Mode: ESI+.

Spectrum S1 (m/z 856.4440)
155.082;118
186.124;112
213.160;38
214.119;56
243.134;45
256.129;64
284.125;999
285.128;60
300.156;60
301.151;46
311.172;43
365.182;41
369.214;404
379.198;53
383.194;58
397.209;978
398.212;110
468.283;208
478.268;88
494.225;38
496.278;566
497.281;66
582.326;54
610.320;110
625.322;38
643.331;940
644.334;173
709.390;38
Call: C37H62N9O14+; most likely C37H61N9O14 as [M+H]+. No structure assigned. Likely class: Carboxylic acids and derivatives. Eluted at 2.5 min.
Structure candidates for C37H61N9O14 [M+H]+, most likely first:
- CCC(C)C(NC(=O)C(CCC(=O)O)NC(=O)CNC(=O)C1CCCN1C(=O)C(NC(=O)C(N)CC(N)=O)C(C)C)C(=O)NC(C(=O)NC(CCC(=O)O)C(=O)O)C(C)C (in silico) 0.07
- CC(C)CC(NC(=O)C(CCC(=O)O)NC(=O)CNC(=O)C1CCCN1C(=O)C(NC(=O)C(N)CC(N)=O)C(C)C)C(=O)NC(C(=O)NC(CCC(=O)O)C(=O)O)C(C)C (in silico) 0.04
- something else 0.89
Peak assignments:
- 155.082 = C7H11N2O2+
- 186.124 = C8H16N3O2+
- 214.119 = C9H16N3O3+

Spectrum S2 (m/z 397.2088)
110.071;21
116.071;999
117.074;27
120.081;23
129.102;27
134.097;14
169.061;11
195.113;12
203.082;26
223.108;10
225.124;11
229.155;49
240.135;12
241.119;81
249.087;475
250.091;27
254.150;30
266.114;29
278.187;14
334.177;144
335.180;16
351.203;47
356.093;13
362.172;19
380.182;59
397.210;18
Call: C18H29N4O6+; most likely C18H28N4O6 as [M+H]+. No structure assigned. Eluted at 2.6 min.
Peak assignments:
- 116.071 = C5H10NO2+
- 229.155 = C11H21N2O3+
- 241.119 = C11H17N2O4+
- 249.087 = C12H13N2O4+
- 334.177 = C17H24N3O4+ (CH5NO2 lost)
- 351.203 = C17H27N4O4+ (CH2O2 lost)
- 380.182 = C18H26N3O6+ (NH3 lost)
- 397.210 = C18H29N4O6+ precursor

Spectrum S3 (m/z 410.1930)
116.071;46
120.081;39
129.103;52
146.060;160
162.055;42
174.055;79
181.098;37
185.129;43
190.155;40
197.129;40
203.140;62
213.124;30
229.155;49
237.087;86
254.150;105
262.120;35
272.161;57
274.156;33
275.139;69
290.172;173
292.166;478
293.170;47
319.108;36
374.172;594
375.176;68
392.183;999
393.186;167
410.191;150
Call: C19H28N3O7+; most likely C19H27N3O7 as [M+H]+. No structure assigned. Eluted at 2.6 min.
Peak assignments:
- 116.071 = C5H10NO2+
- 129.103 = C6H13N2O+
- 146.060 = C9H8NO+
- 162.055 = C9H8NO2+
- 174.055 = C10H8NO2+
- 185.129 = C9H17N2O2+
- 190.155 = C8H20N3O2+
- 203.140 = C9H19N2O3+
- 229.155 = C11H21N2O3+
- 237.087 = C11H13N2O4+
- 254.150 = C12H20N3O3+
- 272.161 = C12H22N3O4+
- 275.139 = C15H19N2O3+
- 290.172 = C12H24N3O5+
- 292.166 = C15H22N3O3+
- 374.172 = C19H24N3O5+ (2 H2O lost)
- 392.183 = C19H26N3O6+ (H2O lost)
- 410.191 = C19H28N3O7+ precursor

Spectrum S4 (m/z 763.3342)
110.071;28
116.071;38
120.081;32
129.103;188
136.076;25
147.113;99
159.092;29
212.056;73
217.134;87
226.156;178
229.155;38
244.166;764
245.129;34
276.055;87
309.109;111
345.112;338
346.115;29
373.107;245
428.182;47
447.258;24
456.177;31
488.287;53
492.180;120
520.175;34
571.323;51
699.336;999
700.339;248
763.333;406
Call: Ion formula probably C35H51N6O11S+. Eluted at 2.6 min.
Peak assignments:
- 129.103 = C6H13N2O+
- 147.113 = C6H15N2O2+
- 217.134 = C13H17N2O+
- 226.156 = C11H20N3O2+
- 244.166 = C11H22N3O3+
- 492.180 = C23H30N3O7S+
- 763.333 = C35H51N6O11S+ precursor

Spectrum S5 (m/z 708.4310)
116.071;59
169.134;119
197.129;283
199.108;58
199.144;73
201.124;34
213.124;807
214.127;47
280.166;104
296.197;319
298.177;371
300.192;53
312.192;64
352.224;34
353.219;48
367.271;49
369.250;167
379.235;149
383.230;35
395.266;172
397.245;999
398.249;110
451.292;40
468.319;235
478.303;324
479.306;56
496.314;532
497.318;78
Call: [M+H]+ of C34H57N7O9; probably CC(C)C(NC(=O)C(NC(=O)C1CCCN1C(=O)C(N)C(C)O)C(C)C)C(=O)NC(C(=O)N1CCCC1C(=O)N1CCCC1C(=O)O)C(C)C or a near isomer. Likely class: Polypeptides. Eluted at 2.7 min.
Structure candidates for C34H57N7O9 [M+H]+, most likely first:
- CC(C)C(NC(=O)C(NC(=O)C1CCCN1C(=O)C(N)C(C)O)C(C)C)C(=O)NC(C(=O)N1CCCC1C(=O)N1CCCC1C(=O)O)C(C)C 0.80
- something else 0.20
Peak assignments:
- 116.071 = C5H10NO2+
- 169.134 = C9H17N2O+
- 197.129 = C10H17N2O2+
- 199.108 = C9H15N2O3+
- 199.144 = C10H19N2O2+
- 213.124 = C10H17N2O3+
- 280.166 = C14H22N3O3+
- 296.197 = C15H26N3O3+
- 369.250 = C18H33N4O4+
- 395.266 = C20H35N4O4+
- 496.314 = C24H42N5O6+

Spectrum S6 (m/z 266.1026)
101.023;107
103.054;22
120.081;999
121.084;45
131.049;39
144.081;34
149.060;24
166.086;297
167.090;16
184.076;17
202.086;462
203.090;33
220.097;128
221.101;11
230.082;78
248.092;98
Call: Likely N-succinyl-phenylalanine, O=C(O)CCC(=O)NC(Cc1ccccc1)C(=O)O (C13H15NO5, [M+H]+). Likely class: Carboxylic acids and derivatives. Eluted at 2.7 min.
Structure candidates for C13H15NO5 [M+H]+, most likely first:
- N-succinyl-phenylalanine, O=C(O)CCC(=O)NC(Cc1ccccc1)C(=O)O 0.74
- something else 0.26
Peak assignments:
- 101.023 = C4H5O3+ from *C(=O)CCC(=O)O
- 120.081 = C8H10N+ phenylalanine immonium
- 166.086 = C9H12NO2+ from *NC(Cc1ccccc1)C(=O)O
- 202.086 = C12H12NO2+ (CH2O2 + H2O lost)
- 220.097 = C12H14NO3+ (CH2O2 lost)
- 230.082 = C13H12NO3+ (2 H2O lost)
- 248.092 = C13H14NO4+ (H2O lost)

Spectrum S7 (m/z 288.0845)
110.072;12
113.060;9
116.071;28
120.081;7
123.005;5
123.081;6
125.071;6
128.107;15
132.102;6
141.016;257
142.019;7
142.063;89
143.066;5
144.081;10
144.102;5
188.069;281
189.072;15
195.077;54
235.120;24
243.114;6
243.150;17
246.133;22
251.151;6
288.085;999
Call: Likely N-succinyl-phenylalanine, O=C(O)CCC(=O)NC(Cc1ccccc1)C(=O)O (C13H15NO5, [M+Na]+). Likely class: Carboxylic acids and derivatives. Eluted at 2.7 min.
Structure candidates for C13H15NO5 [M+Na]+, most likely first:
- N-succinyl-phenylalanine, O=C(O)CCC(=O)NC(Cc1ccccc1)C(=O)O 0.74
- something else 0.26
Peak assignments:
- 116.071 = C5H10NO2+
- 141.016 = C4H6NaO4+
- 142.063 = C8H9NNa+
- 188.069 = C9H11NNaO2+
- 288.085 = C13H15NNaO5+ precursor

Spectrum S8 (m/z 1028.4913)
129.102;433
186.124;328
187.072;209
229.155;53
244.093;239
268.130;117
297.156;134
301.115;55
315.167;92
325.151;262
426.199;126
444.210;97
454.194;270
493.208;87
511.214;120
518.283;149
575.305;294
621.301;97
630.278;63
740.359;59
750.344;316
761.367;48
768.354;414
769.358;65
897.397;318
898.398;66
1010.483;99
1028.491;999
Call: Mass differences fit H2O to 1010.483. By mass alone: 129.102 C6H13N2O+. No confident formula. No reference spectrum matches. Eluted at 2.7 min.

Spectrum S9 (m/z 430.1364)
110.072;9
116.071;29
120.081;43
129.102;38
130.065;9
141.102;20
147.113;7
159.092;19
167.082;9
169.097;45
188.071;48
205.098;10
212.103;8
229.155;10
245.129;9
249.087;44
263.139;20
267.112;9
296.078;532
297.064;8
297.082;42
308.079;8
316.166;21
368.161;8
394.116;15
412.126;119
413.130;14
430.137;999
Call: Tentatively O=c1[nH]c(=O)c2nc(-c3c[nH]c4ccccc34)c(=O)n(CC(O)C(O)C(O)CO)c2[nH]1 (C19H19N5O7, [M+H]+). Likely class: Pteridines and derivatives. Eluted at 2.7 min.
Structure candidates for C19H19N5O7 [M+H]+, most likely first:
- O=c1[nH]c(=O)c2nc(-c3c[nH]c4ccccc34)c(=O)n(CC(O)C(O)C(O)CO)c2[nH]1 0.58
- something else 0.42
Peak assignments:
- 116.071 = C5H10NO2+
- 120.081 = C8H10N+
- 129.102 = C6H13N2O+
- 169.097 = C8H13N2O2+
- 188.071 = C11H10NO2+
- 249.087 = C12H13N2O4+
- 296.078 = C14H10N5O3+
- 412.126 = C19H18N5O6+ (H2O lost)
- 430.137 = C19H20N5O7+ precursor

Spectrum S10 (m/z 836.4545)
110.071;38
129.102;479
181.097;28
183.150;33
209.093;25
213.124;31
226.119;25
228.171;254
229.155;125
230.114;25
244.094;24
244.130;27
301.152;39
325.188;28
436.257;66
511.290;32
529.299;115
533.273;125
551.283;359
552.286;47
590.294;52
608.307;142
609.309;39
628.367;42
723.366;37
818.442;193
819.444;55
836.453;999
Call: Mass differences fit H2O to 818.442. By mass alone: 129.102 C6H13N2O+. No confident formula. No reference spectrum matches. Eluted at 2.7 min.

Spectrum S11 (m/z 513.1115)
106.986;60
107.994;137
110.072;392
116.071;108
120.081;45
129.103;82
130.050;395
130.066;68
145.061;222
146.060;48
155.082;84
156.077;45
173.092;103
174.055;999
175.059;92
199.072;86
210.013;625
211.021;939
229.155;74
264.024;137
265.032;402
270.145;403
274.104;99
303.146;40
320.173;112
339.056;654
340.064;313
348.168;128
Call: By mass alone: 145.061 C5H9N2O3+, 130.066 C9H8N+, 130.050 C5H8NO3+, 129.103 C6H13N2O+, 116.071 C5H10NO2+. No confident formula. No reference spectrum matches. Eluted at 2.8 min.

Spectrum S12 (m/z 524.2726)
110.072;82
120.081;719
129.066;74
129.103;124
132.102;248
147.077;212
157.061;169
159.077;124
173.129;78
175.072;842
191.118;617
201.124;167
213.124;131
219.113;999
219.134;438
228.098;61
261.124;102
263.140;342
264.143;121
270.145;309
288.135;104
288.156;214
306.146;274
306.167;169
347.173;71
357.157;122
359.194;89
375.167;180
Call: Ion formula probably C24H38N5O8+. Eluted at 2.8 min.
Structure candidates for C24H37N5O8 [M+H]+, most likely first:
- CC(C)CC(N)C(=O)NC(CO)C(=O)NC(C)C(=O)NC(Cc1ccccc1)C(=O)NC(CO)C(=O)O 0.06
- CCC(C)C(NC(=O)C(C)NC(=O)C(N)Cc1ccccc1)C(=O)NC(CO)C(=O)NC(CO)C(=O)O (in silico) 0.05
- CCC(C)C(NC(=O)C(N)Cc1ccccc1)C(=O)NC(C)C(=O)NC(CO)C(=O)NC(CO)C(=O)O 0.04
- something else 0.85
Peak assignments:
- 110.072 = C5H8N3+
- 120.081 = C8H10N+
- 129.066 = C5H9N2O2+
- 129.103 = C6H13N2O+
- 132.102 = C6H14NO2+
- 147.077 = C5H11N2O3+
- 157.061 = C6H9N2O3+
- 159.077 = C6H11N2O3+
- 173.129 = C8H17N2O2+
- 175.072 = C6H11N2O4+
- 191.118 = C11H15N2O+
- 201.124 = C9H17N2O3+
- 213.124 = C10H17N2O3+
- 219.113 = C12H15N2O2+
- 219.134 = C9H19N2O4+
- 228.098 = C9H14N3O4+
- 261.124 = C14H17N2O3+
- 263.140 = C14H19N2O3+
- 270.145 = C12H20N3O4+
- 288.156 = C12H22N3O5+
- 306.146 = C15H20N3O4+
- 306.167 = C12H24N3O6+
- 357.157 = C20H23NO5+•
- 375.167 = C18H23N4O5+

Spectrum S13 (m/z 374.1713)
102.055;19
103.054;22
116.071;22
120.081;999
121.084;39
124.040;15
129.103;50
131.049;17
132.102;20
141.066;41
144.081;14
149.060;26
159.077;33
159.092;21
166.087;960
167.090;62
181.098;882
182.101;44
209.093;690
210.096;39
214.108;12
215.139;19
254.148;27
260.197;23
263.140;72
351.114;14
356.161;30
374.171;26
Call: C19H24N3O5+; most likely C19H23N3O5 as [M+H]+. No structure assigned. Eluted at 2.8 min.
Structure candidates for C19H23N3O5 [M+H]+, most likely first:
- O=C1CCC(C(=O)N2CCCC2C(=O)NC(Cc2ccccc2)C(=O)O)N1 (in silico) 0.12
- O=C1CCC(C(=O)NC(Cc2ccccc2)C(=O)N2CCCC2C(=O)O)N1 0.05
- something else 0.83
Peak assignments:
- 120.081 = C8H10N+
- 129.103 = C6H13N2O+
- 141.066 = C6H9N2O2+
- 166.087 = C9H12NO2+
- 181.098 = C9H13N2O2+
- 209.093 = C10H13N2O3+
- 263.140 = C14H19N2O3+
- 374.171 = C19H24N3O5+ precursor

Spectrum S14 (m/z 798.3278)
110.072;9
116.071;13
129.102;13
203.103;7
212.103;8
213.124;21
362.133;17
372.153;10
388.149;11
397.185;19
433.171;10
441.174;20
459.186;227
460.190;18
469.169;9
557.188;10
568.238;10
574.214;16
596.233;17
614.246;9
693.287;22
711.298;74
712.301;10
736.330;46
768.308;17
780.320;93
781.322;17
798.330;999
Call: C35H49N7NaO13+; most likely C35H49N7O13 as [M+Na]+. No structure assigned. Likely class: Polypeptides. Another ion of the same compound would help confirm this. Eluted at 2.8 min.
Peak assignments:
- 110.072 = C5H8N3+
- 116.071 = C5H10NO2+
- 129.102 = C6H13N2O+
- 736.330 = C34H47N7NaO10+ (CH2O3 lost)
- 780.320 = C35H47N7NaO12+ (H2O lost)
- 798.330 = C35H49N7NaO13+ precursor

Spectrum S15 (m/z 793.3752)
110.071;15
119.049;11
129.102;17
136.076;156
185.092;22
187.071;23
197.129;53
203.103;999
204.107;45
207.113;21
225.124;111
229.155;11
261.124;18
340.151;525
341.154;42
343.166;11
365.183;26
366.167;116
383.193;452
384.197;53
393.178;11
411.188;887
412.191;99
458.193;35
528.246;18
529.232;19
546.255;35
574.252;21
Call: C35H53N8O13+; most likely C35H49N7O13 as [M+NH4]+. No structure assigned. Eluted at 2.8 min.
Peak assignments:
- 136.076 = C8H10NO+
- 197.129 = C10H17N2O2+
- 225.124 = C11H17N2O3+

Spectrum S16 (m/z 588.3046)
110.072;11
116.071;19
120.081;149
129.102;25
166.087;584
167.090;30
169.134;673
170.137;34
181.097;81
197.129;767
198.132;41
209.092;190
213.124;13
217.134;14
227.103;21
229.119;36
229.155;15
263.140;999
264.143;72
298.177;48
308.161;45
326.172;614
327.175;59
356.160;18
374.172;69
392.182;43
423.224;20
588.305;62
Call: [M+H]+ of C29H41N5O8; probably CC(C)C(NC(=O)C1CCCN1)C(=O)NC(CCC(=O)O)C(=O)N1CCCC1C(=O)NC(Cc1ccccc1)C(=O)O or a near isomer. Likely class: Polypeptides. Eluted at 2.8 min.
Structure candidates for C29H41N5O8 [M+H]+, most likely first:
- CC(C)C(NC(=O)C1CCCN1)C(=O)NC(CCC(=O)O)C(=O)N1CCCC1C(=O)NC(Cc1ccccc1)C(=O)O 0.80
- something else 0.20
Peak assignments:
- 120.081 = C8H10N+
- 166.087 = C9H12NO2+
- 169.134 = C9H17N2O+
- 181.097 = C9H13N2O2+
- 197.129 = C10H17N2O2+
- 209.092 = C10H13N2O3+
- 263.140 = C14H19N2O3+
- 298.177 = C14H24N3O4+
- 308.161 = C15H22N3O4+
- 326.172 = C15H24N3O5+
- 374.172 = C19H24N3O5+
- 392.182 = C19H26N3O6+
- 588.305 = C29H42N5O8+ precursor

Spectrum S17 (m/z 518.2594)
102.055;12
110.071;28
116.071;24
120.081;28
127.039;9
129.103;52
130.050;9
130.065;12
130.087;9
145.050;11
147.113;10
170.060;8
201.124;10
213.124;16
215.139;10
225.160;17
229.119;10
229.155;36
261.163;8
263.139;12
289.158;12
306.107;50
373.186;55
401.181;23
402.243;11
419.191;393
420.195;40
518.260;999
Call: C23H37N5NaO7+; most likely C23H37N5O7 as [M+Na]+. No structure assigned. Eluted at 2.8 min.
Structure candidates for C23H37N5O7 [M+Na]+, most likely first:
- CC(C)CC(NC(=O)C1CCCN1C(=O)CNC(=O)C1CCC(=O)N1)C(=O)NC(C(=O)O)C(C)C (in silico) 0.06
- CCC(C)C(NC(=O)C1CCCN1C(=O)CNC(=O)C1CCC(=O)N1)C(=O)NC(C(=O)O)C(C)C (in silico) 0.06
- something else 0.88
Peak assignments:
- 110.071 = C5H8N3+
- 116.071 = C5H10NO2+
- 120.081 = C8H10N+
- 129.103 = C6H13N2O+
- 518.260 = C23H37N5NaO7+ precursor

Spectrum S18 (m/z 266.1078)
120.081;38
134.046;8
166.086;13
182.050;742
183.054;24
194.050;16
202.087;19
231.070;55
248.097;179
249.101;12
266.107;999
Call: Likely CSc1nc(NCC=C(C)CO)c2[nH]cnc2n1 (C11H15N5OS, [M+H]+). Likely class: Imidazopyrimidines. Eluted at 2.9 min.
Structure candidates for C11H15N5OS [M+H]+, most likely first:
- CSc1nc(NCC=C(C)CO)c2[nH]cnc2n1 0.80
- something else 0.20
Peak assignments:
- 120.081 = C8H10N+
- 182.050 = C6H8N5S+ from *Nc1nc(SC)nc2nc[nH]c12
- 231.070 = C11H11N4S+ (H2O + NH3 lost)
- 248.097 = C11H14N5S+ (H2O lost)
- 266.107 = C11H16N5OS+ precursor

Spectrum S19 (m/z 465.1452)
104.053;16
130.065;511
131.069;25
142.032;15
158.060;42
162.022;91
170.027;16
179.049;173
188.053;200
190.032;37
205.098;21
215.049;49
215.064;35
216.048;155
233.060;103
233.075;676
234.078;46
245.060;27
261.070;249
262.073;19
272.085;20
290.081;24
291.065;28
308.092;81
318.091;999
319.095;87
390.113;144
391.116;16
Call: Likely calcium adduct ion: CaC16H31N3O8S+. Eluted at 2.9 min.

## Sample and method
Organism: Streptomyces sp.
Acquired on: Q Exactive
Preparation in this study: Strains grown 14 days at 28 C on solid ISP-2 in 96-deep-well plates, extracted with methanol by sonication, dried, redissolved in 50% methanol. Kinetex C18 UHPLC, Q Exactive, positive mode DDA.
Study design: Culture extracts of about 100 Streptomyces strains grown on ISP-2 agar medium were profiled by untargeted LC-MS/MS to expand public MS/MS data on actinomycete natural products. The design is a survey of many strains, with no treatment comparison.
Medium: ISP-2 agar
Method: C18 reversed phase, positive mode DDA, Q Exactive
Time: 14 days
Material: culture extract
Extract: methanol
Project: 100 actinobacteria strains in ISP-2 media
